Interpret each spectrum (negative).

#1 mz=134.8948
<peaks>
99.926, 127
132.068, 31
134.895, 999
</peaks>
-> Likely inorganic or metal-containing ion. This scan alone may not settle the call. The spectrum may be mixed. Retention time: 19.4 min. CE 77.

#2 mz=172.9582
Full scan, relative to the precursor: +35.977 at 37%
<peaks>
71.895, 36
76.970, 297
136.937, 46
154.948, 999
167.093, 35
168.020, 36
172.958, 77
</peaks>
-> Mass differences fit H2O to 154.948. Best ion formula, uncertain: C2H5O5S2-. This scan alone may not settle the call. Retention time: 19.4 min. CE 77.

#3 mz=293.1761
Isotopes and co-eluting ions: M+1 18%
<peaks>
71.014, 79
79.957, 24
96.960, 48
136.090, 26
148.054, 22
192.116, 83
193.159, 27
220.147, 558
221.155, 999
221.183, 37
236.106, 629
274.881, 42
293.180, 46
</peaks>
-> Fragments: 221.155 C14H21O2-, 71.014 C3H3O2-. Likely CC(C)(C)C1=CC(O)(CCC(=O)O)C=C(C(C)(C)C)C1=O or a close isomer (C17H26O4, [M-H]-). Retention time: 19.4 min. CE 77.
Structure candidates for C17H26O4 [M-H]-, most likely first: 0.44 CC(C)(C)C1=CC(O)(CCC(=O)O)C=C(C(C)(C)C)C1=O; 0.56 something else

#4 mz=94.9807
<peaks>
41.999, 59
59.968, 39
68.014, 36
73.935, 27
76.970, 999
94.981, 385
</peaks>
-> Mass differences fit H2O to 76.970. Likely formula CH4O3S ([M-H]-, ion CH3O3S-). This scan alone may not settle the call. Retention time: 19.4 min. CE 77.
Structure candidates for CH4O3S [M-H]-, most likely first: 0.29 Methanesulfonic acid, CS(=O)(=O)O; 0.05 C=S(=O)(O)O; 0.03 hydroxymethanesulfinic acid, O=S(O)CO; 0.63 something else

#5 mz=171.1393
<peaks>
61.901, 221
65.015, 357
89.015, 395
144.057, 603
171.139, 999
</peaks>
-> Best ion formula, uncertain: C10H19O2-. The spectrum may be mixed. Retention time: 19.4 min. CE 77.

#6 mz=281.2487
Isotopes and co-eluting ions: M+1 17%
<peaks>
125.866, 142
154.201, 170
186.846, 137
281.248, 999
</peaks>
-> Composition C18H33O2-; not identified further. Retention time: 19.4 min. CE 77.

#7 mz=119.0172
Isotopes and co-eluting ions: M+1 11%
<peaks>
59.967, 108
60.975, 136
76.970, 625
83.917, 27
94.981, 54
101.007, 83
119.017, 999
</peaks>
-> Mass differences fit H2O to 101.007, C3H6 to 76.970. Best ion formula, uncertain: C4H7O2S-. Retention time: 19.4 min. CE 77.

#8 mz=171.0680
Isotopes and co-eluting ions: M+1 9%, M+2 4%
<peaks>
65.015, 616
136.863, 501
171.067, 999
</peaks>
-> Best ion formula, uncertain: C9H7N4-. Retention time: 19.4 min. CE 77.

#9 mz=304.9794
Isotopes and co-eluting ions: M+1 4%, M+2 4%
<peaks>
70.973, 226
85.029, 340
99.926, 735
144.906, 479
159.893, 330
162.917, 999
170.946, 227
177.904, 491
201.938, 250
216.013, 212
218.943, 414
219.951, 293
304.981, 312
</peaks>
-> Likely inorganic or metal-containing ion. Retention time: 19.4 min. CE 77.

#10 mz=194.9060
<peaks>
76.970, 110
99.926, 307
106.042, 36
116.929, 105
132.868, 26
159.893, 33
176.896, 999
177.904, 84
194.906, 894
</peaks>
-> Likely inorganic or metal-containing ion. Retention time: 19.4 min. CE 77.

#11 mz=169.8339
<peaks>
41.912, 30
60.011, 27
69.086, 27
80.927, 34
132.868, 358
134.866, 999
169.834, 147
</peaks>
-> Likely inorganic or metal-containing ion. This scan alone may not settle the call. Retention time: 19.4 min. CE 77.

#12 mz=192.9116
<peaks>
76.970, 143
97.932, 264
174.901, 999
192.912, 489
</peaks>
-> Likely inorganic or metal-containing ion. This scan alone may not settle the call. Retention time: 19.3 min. CE 77.

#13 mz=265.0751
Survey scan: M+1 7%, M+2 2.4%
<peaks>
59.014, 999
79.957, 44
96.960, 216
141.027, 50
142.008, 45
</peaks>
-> Best ion formula, uncertain: C10H17O6S-. This scan alone may not settle the call. Retention time: 19.5 min. CE 77.

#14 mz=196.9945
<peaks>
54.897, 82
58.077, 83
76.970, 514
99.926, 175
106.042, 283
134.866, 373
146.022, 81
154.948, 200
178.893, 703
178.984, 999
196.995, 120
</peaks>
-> Likely inorganic or metal-containing ion. The spectrum may be mixed. Retention time: 19.4 min. CE 77.

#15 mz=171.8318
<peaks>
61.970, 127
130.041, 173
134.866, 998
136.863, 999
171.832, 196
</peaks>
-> Likely inorganic or metal-containing ion. This scan alone may not settle the call. Retention time: 19.4 min. CE 77.

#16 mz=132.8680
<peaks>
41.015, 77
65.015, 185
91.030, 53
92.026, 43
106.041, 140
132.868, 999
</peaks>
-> Not annotated. Retention time: 19.4 min. CE 77.

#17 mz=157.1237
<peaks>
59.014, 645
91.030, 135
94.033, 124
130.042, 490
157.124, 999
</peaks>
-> Likely formula C9H18O2 ([M-H]-, ion C9H17O2-). The spectrum may be mixed. Retention time: 19.4 min. CE 77.

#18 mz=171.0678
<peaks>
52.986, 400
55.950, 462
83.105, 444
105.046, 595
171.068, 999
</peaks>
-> Composition C9H7N4-; not identified further. This scan alone may not settle the call. The spectrum may be mixed. Retention time: 19.4 min. CE 77.

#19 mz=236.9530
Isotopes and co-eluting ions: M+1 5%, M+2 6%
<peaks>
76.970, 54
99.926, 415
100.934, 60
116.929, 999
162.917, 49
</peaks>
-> Likely inorganic or metal-containing ion. This scan alone may not settle the call. Retention time: 19.4 min. CE 77.

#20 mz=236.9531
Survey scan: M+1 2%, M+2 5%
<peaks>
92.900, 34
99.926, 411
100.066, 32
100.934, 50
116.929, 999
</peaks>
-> Likely inorganic or metal-containing ion. This scan alone may not settle the call. Retention time: 19.4 min. CE 77.

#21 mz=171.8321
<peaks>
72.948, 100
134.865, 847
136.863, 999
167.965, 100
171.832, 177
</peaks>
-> Likely inorganic or metal-containing ion. This scan alone may not settle the call. Retention time: 19.5 min. CE 77.

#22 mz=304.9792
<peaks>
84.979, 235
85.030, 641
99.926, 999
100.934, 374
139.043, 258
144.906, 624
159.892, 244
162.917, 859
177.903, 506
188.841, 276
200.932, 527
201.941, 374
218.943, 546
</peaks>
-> Likely inorganic or metal-containing ion. Retention time: 19.4 min. CE 77.

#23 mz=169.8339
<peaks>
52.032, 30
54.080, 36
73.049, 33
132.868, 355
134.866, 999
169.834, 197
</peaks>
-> Likely inorganic or metal-containing ion. This scan alone may not settle the call. Retention time: 19.4 min. CE 77.

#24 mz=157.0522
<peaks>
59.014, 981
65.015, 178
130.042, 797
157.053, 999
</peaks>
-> Mass differences fit HCN to 130.042. Main product ions: 130.042 C7H4N3-, 65.015 C3HN2-. Likely formula C8H6N4 ([M-H]-, ion C8H5N4-). The spectrum may be mixed. Retention time: 19.4 min. CE 77.

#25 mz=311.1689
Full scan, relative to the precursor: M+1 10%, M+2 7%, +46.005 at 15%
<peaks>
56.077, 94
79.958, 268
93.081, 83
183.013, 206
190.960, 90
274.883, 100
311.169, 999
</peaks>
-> Best ion formula, uncertain: C17H27O3S-. Retention time: 19.4 min. CE 77.
Structure candidates for C17H28O3S [M-H]-, most likely first: 0.17 C11-LAS, CCCCCCC(CCCC)c1ccc(S(=O)(=O)O)cc1; 0.04 4-undecan-3-ylbenzenesulfonic acid, CCCCCCCCC(CC)c1ccc(S(=O)(=O)O)cc1; 0.79 something else

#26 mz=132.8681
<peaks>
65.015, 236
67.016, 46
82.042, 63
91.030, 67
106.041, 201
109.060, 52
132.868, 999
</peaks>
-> Not annotated. Retention time: 19.4 min. CE 77.

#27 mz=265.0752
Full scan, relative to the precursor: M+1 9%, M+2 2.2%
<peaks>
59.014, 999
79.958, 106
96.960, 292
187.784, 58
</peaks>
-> Composition C10H17O6S-; not identified further. This scan alone may not settle the call. Retention time: 19.4 min. CE 77.

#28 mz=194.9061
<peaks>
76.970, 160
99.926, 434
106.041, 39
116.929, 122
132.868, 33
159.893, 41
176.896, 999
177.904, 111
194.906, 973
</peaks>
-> Likely inorganic or metal-containing ion. Retention time: 19.4 min. CE 77.

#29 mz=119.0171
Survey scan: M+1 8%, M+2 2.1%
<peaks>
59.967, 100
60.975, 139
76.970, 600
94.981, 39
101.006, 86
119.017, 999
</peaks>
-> Mass differences fit H2O to 101.006, C3H6 to 76.970. Fragments: 101.006 C4H5OS-, 76.970 CHO2S-, 60.975 CHOS-. Best ion formula, uncertain: C4H7O2S-. Likely class: Sulfonyls. Retention time: 19.4 min. CE 77.

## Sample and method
Species: Escherichia coli
Instrument: Thermo Orbitrap Exploris 240
Strain: clinical isolate
Dose: 4x MIC
Time: 4 h
Material: bacterial cell pellet
Title: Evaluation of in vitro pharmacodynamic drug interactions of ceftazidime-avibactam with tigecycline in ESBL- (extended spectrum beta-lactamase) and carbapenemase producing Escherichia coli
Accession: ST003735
